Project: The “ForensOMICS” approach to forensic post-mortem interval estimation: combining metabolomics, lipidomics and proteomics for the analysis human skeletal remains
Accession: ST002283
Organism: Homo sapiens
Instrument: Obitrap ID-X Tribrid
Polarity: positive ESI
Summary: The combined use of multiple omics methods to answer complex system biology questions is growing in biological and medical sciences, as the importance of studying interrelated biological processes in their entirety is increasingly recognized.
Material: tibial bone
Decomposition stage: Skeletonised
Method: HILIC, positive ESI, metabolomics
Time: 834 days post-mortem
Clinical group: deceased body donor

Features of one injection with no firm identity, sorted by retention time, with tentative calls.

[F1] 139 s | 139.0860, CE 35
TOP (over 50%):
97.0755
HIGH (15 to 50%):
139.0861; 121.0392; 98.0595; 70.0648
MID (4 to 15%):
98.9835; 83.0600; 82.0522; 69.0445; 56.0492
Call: Neutral losses: C2H2O to 97.0755. C7H11N2O+; most likely C7H10N2O as [M+H]+. No structure assigned. Estimated probability 0.72.

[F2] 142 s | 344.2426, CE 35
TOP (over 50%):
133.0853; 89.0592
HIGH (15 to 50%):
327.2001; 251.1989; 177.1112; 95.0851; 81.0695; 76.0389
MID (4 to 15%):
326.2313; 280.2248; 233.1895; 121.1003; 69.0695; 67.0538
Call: C18H34NO5+; most likely C18H33NO5 as [M+H]+. No structure assigned. Estimated probability 0.84. The spectrum may be mixed.
Ranked candidates for C18H33NO5 [M+H]+: O=C(O)CNC(=O)CCCCCCCCC(=O)CCCCCCO (in silico), p=18% | something else, p=82%

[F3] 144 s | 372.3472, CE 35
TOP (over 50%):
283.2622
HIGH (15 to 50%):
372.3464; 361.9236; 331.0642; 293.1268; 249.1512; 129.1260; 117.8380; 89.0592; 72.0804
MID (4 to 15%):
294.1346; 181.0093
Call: [M]+ of C22H46NO3; a weak lead is 2-hexadecanoyloxyethyl-(2-hydroxyethyl)-dimethylazanium, CCCCCCCCCCCCCCCC(=O)OCC[N+](C)(C)CCO or something close to it. This scan alone may not settle the call. Estimated probability 0.64. The spectrum may be mixed.
Ranked candidates for C22H46NO3 [M]+: 2-hexadecanoyloxyethyl-(2-hydroxyethyl)-dimethylazanium, CCCCCCCCCCCCCCCC(=O)OCC[N+](C)(C)CCO, p=64% | something else, p=36%

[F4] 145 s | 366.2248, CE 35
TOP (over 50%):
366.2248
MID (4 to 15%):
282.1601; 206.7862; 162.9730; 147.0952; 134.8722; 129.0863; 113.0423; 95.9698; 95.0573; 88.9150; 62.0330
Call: Best ion formula, uncertain: C18H33NNaO5+. Another ion of the same compound would help confirm this.

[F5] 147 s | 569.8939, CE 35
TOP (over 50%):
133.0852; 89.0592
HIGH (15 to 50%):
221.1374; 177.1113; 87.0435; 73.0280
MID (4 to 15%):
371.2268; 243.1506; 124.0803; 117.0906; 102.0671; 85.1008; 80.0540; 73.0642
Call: No formula scored well. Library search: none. The spectrum may be mixed.

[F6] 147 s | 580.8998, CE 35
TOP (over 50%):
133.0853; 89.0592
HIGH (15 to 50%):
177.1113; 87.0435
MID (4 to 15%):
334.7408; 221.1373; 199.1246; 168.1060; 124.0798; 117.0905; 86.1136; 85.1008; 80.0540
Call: No formula scored well. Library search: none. The spectrum may be mixed.

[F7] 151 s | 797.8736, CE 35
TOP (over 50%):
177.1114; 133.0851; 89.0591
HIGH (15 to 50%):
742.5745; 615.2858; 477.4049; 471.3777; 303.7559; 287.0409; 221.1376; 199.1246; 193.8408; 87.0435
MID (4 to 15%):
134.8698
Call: No formula scored well. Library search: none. The spectrum may be mixed.

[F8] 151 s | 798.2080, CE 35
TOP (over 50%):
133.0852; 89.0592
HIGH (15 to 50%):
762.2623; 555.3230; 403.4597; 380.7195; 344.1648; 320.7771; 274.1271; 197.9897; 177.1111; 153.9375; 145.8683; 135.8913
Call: No formula scored well. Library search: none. The spectrum may be mixed.

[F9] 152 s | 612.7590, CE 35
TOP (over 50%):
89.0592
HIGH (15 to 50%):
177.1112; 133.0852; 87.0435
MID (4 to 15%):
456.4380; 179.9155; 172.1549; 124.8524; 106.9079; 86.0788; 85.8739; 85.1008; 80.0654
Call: No formula scored well. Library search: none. The spectrum may be mixed.

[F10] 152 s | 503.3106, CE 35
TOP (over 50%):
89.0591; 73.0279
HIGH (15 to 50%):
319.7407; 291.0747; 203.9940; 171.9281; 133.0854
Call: No formula scored well. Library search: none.

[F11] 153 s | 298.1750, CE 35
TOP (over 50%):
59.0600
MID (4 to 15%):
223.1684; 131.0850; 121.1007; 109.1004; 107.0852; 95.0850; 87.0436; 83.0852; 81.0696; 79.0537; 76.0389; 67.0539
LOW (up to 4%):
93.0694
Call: Tentative formulas, best first: C14H24N3O4+, score 0.91. The first would be C14H23N3O4 as [M+H]+. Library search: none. The spectrum may be mixed.

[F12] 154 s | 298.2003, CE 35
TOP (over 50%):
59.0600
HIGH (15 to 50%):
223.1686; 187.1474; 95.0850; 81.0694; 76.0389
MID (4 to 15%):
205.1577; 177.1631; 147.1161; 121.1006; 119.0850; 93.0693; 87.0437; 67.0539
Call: Neutral losses: C2H5NO2 to 223.1686. Best ion formula, uncertain: C16H28NO4+. Estimated probability 0.89.

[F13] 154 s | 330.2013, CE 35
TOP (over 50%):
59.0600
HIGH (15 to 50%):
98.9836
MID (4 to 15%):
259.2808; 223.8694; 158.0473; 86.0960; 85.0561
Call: C15H28N3O5+; most likely C15H27N3O5 as [M+H]+. No structure assigned. This scan alone may not settle the call. Estimated probability 0.90.

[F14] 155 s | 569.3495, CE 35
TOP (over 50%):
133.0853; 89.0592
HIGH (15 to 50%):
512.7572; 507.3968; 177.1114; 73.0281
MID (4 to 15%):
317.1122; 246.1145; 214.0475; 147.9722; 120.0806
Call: No formula scored well. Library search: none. The spectrum may be mixed.

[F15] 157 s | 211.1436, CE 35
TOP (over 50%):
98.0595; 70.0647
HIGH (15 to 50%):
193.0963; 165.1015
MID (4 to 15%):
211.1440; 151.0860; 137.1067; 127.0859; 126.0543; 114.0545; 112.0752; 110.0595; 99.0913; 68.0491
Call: No formula scored well. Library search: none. The spectrum may be mixed.

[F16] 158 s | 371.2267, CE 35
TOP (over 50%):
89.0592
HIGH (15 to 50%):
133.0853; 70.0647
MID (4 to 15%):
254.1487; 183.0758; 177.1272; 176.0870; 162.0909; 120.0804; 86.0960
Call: No formula scored well. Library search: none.

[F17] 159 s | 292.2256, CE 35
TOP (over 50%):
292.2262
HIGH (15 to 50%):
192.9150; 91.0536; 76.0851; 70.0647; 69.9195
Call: C18H30NO2+; most likely C18H29NO2 as [M+H]+. No structure assigned.

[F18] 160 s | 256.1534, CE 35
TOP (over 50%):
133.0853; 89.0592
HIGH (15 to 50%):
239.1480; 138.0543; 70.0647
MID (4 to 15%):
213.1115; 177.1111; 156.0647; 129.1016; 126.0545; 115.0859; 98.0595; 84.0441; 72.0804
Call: Composition C13H22NO4+; not identified further. This scan alone may not settle the call. Estimated probability 0.94. The spectrum may be mixed.

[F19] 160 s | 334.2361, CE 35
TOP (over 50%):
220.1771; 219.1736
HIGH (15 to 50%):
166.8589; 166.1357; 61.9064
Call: Composition C20H32NO3+; not identified further.

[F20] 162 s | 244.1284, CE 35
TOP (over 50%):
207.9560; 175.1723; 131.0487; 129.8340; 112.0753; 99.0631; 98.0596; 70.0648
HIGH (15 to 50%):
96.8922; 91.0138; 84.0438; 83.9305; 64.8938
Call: Best ion formula, uncertain: C10H18N3O4+. Likely class: Carboxylic acids and derivatives. Estimated probability 0.63. The spectrum may be mixed.

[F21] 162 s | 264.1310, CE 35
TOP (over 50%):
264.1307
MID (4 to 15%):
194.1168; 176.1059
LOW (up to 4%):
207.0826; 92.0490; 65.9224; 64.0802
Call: C11H19N3NaO3+; most likely C11H19N3O3 as [M+Na]+. No structure assigned. Likely class: Carboxylic acids and derivatives. Another ion of the same compound would help confirm this. Estimated probability 0.79.

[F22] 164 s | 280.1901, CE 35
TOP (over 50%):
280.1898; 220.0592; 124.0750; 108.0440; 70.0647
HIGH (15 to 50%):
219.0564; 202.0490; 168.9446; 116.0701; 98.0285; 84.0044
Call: Composition C16H26NO3+; not identified further. This scan alone may not settle the call. The spectrum may be mixed.

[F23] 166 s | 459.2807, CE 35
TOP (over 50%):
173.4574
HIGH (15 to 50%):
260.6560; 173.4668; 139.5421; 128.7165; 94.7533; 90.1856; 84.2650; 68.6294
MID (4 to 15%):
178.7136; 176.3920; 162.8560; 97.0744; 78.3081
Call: Best ion formula, uncertain: C24H40N2NaO5+. Another ion of the same compound would help confirm this. Much of the strong signal is not assigned to this ion.

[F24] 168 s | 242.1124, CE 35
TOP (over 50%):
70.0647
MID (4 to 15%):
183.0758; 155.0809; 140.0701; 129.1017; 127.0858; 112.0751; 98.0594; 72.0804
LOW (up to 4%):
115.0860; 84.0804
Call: C10H16N3O4+; most likely C10H15N3O4 as [M+H]+. No structure assigned. Likely class: Carboxylic acids and derivatives. Estimated probability 0.73.

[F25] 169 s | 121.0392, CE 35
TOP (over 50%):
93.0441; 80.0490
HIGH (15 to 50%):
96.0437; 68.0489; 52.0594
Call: Neutral losses: CO to 93.0441. Best ion formula, uncertain: C6H5N2O+. Much of the strong signal is not assigned to this ion.

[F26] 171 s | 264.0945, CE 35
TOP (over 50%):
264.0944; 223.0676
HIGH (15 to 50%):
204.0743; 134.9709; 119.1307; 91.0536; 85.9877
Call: Neutral losses: C2H4O2 to 204.0743. Best ion formula, uncertain: C10H15N3NaO4+. Estimated probability 0.51.

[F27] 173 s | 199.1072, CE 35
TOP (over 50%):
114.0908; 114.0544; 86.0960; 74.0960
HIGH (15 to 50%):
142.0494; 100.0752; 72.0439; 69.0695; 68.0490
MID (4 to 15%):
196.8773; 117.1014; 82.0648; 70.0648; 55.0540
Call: C9H15N2O3+; most likely C9H14N2O3 as [M+H]+. No structure assigned. Estimated probability 0.84. The spectrum may be mixed.

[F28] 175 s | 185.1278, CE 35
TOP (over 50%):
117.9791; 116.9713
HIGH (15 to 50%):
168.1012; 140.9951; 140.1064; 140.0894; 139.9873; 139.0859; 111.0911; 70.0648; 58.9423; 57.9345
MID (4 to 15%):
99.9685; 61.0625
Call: Neutral losses: NH3 to 168.1012, CH3NO to 140.1064, C2H6O to 139.0859. Best ion formula, uncertain: C9H17N2O2+. Much of the strong signal is not assigned to this ion.

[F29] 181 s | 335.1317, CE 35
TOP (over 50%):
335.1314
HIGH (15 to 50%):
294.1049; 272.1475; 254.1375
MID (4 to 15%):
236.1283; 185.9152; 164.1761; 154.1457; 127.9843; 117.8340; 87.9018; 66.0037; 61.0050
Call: C13H20N4NaO5+; most likely C13H20N4O5 as [M+Na]+. No structure assigned. Another ion of the same compound would help confirm this. Estimated probability 0.76. The spectrum may be mixed.
